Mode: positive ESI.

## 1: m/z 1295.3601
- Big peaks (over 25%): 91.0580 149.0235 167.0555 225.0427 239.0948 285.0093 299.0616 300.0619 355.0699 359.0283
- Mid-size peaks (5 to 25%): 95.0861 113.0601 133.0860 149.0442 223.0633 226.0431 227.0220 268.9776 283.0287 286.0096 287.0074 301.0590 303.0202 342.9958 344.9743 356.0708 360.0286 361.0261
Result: Likely siloxane background ion. Observed at 62.5 min.

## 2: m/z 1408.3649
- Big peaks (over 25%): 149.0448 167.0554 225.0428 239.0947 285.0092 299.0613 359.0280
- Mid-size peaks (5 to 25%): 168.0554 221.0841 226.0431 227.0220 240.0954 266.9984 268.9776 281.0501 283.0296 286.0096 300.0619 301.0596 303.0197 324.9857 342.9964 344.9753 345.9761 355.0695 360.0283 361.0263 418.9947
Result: Likely siloxane background ion. Observed at 62.6 min.

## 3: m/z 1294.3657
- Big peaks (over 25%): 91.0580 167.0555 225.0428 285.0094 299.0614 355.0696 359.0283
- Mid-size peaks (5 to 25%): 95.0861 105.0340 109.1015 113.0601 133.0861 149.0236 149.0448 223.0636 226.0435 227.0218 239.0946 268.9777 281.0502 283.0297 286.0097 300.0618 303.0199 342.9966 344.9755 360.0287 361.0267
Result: Likely siloxane background ion. Observed at 62.6 min.

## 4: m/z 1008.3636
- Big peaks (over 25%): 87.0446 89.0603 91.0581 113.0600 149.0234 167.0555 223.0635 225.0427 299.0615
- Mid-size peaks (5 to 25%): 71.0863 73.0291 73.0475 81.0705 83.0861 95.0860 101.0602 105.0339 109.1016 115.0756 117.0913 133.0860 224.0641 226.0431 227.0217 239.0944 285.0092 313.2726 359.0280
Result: Small ions: 89.0603 C4H9O2+, 87.0446 C4H7O2+, 83.0861 C6H11+, 81.0705 C6H9+, 73.0291 C3H5O2+, 71.0863 C5H11+. Commonly read as 89.0603 (polyethylene glycol unit), though other structures fit. Observed at 62.6 min.

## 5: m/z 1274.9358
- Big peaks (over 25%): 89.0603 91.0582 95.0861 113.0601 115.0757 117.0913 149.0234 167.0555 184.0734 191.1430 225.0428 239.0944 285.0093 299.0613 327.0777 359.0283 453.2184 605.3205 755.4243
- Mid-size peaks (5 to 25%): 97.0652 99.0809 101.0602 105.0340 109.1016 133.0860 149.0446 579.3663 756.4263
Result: Small ions: 89.0603 C4H9O2+. Commonly read as 89.0603 (polyethylene glycol unit), though other structures fit. Observed at 62.6 min.

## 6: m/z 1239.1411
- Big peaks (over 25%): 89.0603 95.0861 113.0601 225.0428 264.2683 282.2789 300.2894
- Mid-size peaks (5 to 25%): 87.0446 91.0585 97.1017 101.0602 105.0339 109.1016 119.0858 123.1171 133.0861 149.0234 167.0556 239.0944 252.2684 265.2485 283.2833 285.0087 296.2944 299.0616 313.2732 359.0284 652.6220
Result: Small ions: 97.1017 C7H13+, 89.0603 C4H9O2+, 87.0446 C4H7O2+. Commonly read as 89.0603 (polyethylene glycol unit), though other structures fit. Observed at 62.7 min.

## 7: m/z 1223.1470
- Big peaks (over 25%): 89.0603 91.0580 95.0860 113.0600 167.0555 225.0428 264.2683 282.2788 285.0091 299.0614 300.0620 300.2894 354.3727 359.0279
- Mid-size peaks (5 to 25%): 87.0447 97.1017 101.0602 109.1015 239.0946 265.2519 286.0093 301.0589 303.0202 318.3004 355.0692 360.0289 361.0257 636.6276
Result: Small ions: 97.1017 C7H13+, 89.0603 C4H9O2+, 87.0447 C4H7O2+. Commonly read as 89.0603 (polyethylene glycol unit), though other structures fit. Observed at 62.7 min.

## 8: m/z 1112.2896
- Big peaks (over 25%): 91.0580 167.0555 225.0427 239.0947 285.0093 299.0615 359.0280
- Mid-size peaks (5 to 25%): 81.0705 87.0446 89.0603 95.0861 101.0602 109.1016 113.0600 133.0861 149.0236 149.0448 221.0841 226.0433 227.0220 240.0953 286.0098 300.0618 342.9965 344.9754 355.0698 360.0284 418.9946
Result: Likely siloxane background ion. Observed at 62.7 min.

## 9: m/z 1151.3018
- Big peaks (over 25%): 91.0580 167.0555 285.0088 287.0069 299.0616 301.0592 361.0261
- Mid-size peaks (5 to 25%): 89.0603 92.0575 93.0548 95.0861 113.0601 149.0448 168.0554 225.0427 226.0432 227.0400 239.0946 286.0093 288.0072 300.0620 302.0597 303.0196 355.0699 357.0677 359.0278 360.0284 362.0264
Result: Small ions: 93.0548 C3H9O3+, 89.0603 C4H9O2+. Observed at 62.7 min.

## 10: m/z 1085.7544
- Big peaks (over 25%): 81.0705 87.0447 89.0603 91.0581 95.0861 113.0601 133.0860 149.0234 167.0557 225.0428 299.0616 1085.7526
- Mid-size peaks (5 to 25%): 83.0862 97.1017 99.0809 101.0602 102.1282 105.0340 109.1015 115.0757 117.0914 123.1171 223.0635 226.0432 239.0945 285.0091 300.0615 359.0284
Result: Small ions: 102.1282 C6H16N+, 97.1017 C7H13+, 89.0603 C4H9O2+, 87.0447 C4H7O2+, 83.0862 C6H11+, 81.0705 C6H9+. Commonly read as 89.0603 (polyethylene glycol unit), though other structures fit. Observed at 62.7 min.

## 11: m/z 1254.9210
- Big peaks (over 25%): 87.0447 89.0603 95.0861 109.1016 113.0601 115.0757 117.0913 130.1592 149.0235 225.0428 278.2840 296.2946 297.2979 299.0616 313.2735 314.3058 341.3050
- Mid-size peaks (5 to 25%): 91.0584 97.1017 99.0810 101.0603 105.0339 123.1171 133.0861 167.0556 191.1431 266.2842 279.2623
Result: Small ions: 130.1592 C8H20N+, 97.1017 C7H13+, 89.0603 C4H9O2+, 87.0447 C4H7O2+. Commonly read as 89.0603 (polyethylene glycol unit), though other structures fit. Observed at 62.7 min.

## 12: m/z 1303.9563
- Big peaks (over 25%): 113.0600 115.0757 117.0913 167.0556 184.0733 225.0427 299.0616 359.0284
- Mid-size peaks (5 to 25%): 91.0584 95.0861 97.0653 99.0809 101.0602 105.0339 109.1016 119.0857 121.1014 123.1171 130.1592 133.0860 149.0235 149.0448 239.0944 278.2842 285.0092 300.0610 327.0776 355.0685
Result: Small ions: 130.1592 C8H20N+. Observed at 62.7 min.

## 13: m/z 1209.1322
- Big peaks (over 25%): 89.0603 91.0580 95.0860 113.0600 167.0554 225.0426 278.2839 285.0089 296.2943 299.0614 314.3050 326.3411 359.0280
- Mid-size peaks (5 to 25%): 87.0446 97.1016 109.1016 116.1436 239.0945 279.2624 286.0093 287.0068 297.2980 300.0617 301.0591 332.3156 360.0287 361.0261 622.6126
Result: Small ions: 116.1436 C7H18N+, 97.1016 C7H13+, 89.0603 C4H9O2+, 87.0446 C4H7O2+. Commonly read as 89.0603 (polyethylene glycol unit), though other structures fit. Observed at 62.7 min.

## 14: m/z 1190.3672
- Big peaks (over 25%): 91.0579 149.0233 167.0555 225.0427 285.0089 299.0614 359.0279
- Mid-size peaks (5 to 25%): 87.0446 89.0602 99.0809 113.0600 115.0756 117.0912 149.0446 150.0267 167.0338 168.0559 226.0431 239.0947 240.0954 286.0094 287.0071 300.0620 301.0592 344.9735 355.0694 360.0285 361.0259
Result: Small ions: 89.0602 C4H9O2+, 87.0446 C4H7O2+. Observed at 62.7 min.

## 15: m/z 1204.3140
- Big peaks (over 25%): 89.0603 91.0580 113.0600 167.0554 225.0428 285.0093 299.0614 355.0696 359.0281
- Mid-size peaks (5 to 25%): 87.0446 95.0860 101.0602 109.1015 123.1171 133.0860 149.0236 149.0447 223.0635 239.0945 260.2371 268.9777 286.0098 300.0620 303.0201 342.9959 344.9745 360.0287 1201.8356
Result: Likely siloxane background ion. Observed at 62.7 min.

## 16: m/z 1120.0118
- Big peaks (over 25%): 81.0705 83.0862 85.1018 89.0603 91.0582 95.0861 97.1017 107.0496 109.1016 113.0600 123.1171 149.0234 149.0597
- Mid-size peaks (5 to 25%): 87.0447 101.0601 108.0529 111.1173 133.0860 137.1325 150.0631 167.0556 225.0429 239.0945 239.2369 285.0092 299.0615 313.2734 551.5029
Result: Small ions: 111.1173 C8H15+, 97.1017 C7H13+, 89.0603 C4H9O2+, 87.0447 C4H7O2+, 85.1018 C6H13+, 83.0862 C6H11+, 81.0705 C6H9+. Commonly read as 89.0603 (polyethylene glycol unit), though other structures fit. Observed at 62.7 min.

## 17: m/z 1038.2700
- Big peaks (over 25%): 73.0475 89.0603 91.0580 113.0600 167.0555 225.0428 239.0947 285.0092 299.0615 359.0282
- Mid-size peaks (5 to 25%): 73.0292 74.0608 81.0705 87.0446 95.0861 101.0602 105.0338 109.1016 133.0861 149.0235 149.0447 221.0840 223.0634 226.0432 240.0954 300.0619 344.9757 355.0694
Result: Likely siloxane background ion. Observed at 62.8 min.

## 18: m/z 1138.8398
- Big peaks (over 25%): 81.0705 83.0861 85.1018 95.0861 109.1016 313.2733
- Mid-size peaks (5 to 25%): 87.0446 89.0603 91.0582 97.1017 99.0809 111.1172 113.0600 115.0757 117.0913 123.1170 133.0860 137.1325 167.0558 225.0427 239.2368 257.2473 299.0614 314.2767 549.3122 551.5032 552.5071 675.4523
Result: Best ion formula, uncertain: C57H120NO20+. This spectrum alone may not be enough to confirm it. Observed at 62.8 min.
Chance of each structure for C57H116O20 [M+NH4]+: 0.30 CC(O)COC(C)COC(C)COC(C)COC(C)COC(C)COC(C)COC(C)COC(C)COC(C)COC(C)COC(C)COC(C)COC(C)COC(C)COC(C)COC(C)COC(C)COC(C)CO; 0.70 other
Assigned peaks: 81.0705 = C6H9+; 83.0861 = C6H11+; 85.1018 = C6H13+; 87.0446 = C4H7O2+; 89.0603 = C4H9O2+; 95.0861 = C7H11+; 97.1017 = C7H13+; 99.0809 = C6H11O+; 109.1016 = C8H13+; 111.1172 = C8H15+; 113.0600 = C6H9O2+; 115.0757 = C6H11O2+; 117.0913 = C6H13O2+; 123.1170 = C9H15+; 137.1325 = C10H17+; 167.0558 = C5H11O6+; 239.2368 = C16H31O+; 257.2473 = C16H33O2+; 313.2733 = C19H37O3+; 675.4523 = C32H67O14+

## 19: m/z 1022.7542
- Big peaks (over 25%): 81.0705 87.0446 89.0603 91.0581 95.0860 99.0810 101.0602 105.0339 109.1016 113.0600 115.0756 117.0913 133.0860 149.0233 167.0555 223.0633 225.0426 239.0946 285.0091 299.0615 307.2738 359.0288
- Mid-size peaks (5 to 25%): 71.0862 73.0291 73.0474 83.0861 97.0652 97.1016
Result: Best ion formula, uncertain: C51H108NO18+. This spectrum alone may not be enough to confirm it. Observed at 62.8 min.
Assigned peaks: 71.0862 = C5H11+; 73.0291 = C3H5O2+; 81.0705 = C6H9+; 83.0861 = C6H11+; 87.0446 = C4H7O2+; 89.0603 = C4H9O2+; 95.0860 = C7H11+; 97.0652 = C6H9O+; 97.1016 = C7H13+; 99.0810 = C6H11O+; 101.0602 = C5H9O2+; 105.0339 = C7H5O+; 109.1016 = C8H13+; 113.0600 = C6H9O2+; 115.0756 = C6H11O2+; 117.0913 = C6H13O2+; 167.0555 = C5H11O6+; 285.0091 = C7H9O12+

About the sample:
Sample origin: Theonella swinhoei
Instrument: Q Exactive
Strain: yellow chemotype
Study: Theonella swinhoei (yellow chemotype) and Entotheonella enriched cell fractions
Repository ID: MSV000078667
